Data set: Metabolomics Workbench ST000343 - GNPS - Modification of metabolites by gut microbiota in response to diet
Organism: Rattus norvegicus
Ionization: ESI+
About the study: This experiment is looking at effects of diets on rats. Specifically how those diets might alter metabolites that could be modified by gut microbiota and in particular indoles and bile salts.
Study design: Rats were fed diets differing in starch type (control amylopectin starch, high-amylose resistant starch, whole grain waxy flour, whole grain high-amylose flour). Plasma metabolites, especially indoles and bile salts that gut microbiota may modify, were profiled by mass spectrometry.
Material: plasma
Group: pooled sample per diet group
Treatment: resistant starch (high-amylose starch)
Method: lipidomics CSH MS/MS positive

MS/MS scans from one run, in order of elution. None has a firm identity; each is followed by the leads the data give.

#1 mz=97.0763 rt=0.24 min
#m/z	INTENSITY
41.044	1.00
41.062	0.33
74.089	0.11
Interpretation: Likely formula C5H8N2 ([M+H]+, ion C5H9N2+). Some main peaks are unassigned, so the spectrum may be mixed.

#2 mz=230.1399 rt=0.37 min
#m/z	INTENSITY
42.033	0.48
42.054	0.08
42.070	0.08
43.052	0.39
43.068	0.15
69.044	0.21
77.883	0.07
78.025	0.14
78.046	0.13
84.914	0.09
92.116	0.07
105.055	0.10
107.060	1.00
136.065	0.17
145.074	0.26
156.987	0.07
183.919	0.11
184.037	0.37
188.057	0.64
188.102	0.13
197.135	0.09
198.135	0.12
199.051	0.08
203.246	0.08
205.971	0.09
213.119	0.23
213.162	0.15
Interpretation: Fragments with one fitting formula: 107.060 C6H7N2+, 42.033 C2H4N+.

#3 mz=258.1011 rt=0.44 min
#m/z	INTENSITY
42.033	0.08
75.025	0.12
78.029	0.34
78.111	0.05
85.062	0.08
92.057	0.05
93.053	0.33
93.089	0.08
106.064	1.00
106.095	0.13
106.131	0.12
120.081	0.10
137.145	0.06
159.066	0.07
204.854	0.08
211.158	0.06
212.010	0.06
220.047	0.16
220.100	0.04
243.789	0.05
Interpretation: Fragments with one fitting formula: 120.081 C8H10N+, 42.033 C2H4N+.

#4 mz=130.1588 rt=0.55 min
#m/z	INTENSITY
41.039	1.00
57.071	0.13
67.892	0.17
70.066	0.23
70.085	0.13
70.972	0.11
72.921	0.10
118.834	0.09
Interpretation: Tentative composition C8H20N+. Class: Organonitrogen compounds. Estimated probability 0.88.
Peak formulas, by exact mass: 41.039 = C3H5+ | 57.071 = C4H9+

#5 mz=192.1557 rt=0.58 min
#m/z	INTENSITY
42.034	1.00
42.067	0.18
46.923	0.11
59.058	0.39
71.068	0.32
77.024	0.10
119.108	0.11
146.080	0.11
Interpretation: Unassigned.

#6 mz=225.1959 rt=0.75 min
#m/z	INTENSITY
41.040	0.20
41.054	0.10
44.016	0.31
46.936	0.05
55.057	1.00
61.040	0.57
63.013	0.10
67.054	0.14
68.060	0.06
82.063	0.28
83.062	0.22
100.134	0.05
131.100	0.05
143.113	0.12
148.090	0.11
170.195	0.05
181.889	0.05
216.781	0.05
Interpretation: [M+H]+ of C13H24N2O, probably Dicyclohexylurea, O=C(NC1CCCCC1)NC1CCCCC1. Some main peaks are unassigned, so the spectrum may be mixed.

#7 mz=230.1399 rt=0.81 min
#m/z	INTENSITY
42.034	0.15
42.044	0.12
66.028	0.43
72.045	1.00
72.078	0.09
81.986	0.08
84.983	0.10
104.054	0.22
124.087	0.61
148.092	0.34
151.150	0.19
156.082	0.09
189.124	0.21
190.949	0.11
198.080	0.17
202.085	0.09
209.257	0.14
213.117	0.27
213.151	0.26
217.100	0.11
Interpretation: Tentative composition C12H16N5+. This spectrum alone may not be enough to confirm it. Some main peaks are unassigned, so the spectrum may be mixed.

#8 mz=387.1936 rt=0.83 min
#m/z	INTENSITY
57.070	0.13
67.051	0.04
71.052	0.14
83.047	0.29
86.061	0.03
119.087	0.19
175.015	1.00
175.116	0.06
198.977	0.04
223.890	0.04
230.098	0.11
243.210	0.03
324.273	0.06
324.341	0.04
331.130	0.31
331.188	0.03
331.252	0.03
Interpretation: Precursor loses C4H8 to 331.130. Fragments with one fitting formula: 57.070 C4H9+.

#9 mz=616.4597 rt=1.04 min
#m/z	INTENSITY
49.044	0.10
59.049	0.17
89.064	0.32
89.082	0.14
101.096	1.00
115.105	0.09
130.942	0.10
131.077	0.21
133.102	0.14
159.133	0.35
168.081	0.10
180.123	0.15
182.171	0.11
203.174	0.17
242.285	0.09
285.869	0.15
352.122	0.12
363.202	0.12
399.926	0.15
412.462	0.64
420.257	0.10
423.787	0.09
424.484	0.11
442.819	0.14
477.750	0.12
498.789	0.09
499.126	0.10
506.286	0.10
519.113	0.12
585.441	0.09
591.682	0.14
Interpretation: Fragments with one fitting formula: 101.096 C6H13O+, 59.049 C3H7O+.

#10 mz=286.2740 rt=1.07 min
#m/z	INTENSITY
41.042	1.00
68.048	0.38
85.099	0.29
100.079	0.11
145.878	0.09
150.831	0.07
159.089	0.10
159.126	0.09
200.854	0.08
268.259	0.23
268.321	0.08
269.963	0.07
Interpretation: Tentative composition C17H36NO2+. Some main peaks are unassigned, so the spectrum may be mixed.

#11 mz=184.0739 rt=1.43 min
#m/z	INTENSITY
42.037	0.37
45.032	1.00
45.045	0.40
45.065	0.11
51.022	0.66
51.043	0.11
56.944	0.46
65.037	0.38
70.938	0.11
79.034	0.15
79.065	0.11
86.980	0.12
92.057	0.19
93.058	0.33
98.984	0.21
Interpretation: Tentative composition C5H15NO4P+. May be an in-source fragment. Some main peaks are unassigned, so the spectrum may be mixed.

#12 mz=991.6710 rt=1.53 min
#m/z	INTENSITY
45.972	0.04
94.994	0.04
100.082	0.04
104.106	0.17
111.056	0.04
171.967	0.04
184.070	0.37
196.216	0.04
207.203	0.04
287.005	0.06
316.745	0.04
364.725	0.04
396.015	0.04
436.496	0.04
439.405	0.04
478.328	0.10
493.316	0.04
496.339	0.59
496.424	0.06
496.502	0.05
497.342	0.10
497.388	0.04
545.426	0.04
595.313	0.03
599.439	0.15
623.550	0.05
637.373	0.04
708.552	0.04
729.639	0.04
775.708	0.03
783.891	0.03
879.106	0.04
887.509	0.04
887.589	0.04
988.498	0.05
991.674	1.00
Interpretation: Probably LPC 16:0, C24H50NO7P, as [2M+H]+. Another ion of the same compound would help confirm this. Estimated probability 0.74.
Peak formulas, by exact mass: 104.106 = C5H14NO+ | 111.056 = C5H7N2O+ | 287.005 = C9H8N2O7P+ | 478.328 = C24H49NO6P+ | 599.439 = C29H64N2O8P+ | 623.550 = C39H76O3P+ | 708.552 = C38H79NO8P+ | 775.708 = C45H95N2O7+ | 887.589 = C43H89N2O12P2+ | 991.674 = C48H101N2O14P2+ (precursor)

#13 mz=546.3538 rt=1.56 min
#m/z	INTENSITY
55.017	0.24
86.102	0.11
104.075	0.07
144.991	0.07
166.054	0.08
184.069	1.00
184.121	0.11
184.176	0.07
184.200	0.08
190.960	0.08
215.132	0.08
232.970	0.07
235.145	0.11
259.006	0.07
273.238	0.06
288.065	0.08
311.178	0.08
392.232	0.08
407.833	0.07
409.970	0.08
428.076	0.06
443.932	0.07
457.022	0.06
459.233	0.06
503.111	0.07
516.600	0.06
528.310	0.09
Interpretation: Tentative composition C26H54NNaO7P+. This scan alone may not settle the call.

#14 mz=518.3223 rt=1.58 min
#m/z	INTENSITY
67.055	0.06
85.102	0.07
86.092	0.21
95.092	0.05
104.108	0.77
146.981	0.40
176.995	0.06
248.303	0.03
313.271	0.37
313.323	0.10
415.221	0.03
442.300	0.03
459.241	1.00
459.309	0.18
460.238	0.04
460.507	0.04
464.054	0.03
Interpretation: The ion is C24H50NNaO7P+. This scan alone may not settle the call.

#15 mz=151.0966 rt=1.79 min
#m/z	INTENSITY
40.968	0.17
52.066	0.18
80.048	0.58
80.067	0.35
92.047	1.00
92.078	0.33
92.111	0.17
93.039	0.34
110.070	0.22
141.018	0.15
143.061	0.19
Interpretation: Likely formula C6H14O4 ([M+H]+, ion C6H15O4+). Some main peaks are unassigned, so the spectrum may be mixed.

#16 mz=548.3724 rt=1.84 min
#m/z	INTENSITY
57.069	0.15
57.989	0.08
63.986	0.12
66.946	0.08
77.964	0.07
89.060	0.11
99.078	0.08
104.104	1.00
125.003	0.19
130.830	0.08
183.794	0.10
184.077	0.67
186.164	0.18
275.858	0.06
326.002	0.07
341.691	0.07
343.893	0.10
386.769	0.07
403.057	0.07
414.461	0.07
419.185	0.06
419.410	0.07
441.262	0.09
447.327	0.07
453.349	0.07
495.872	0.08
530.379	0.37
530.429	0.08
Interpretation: The ion is C28H55NO7P+. Some main peaks are unassigned, so the spectrum may be mixed.
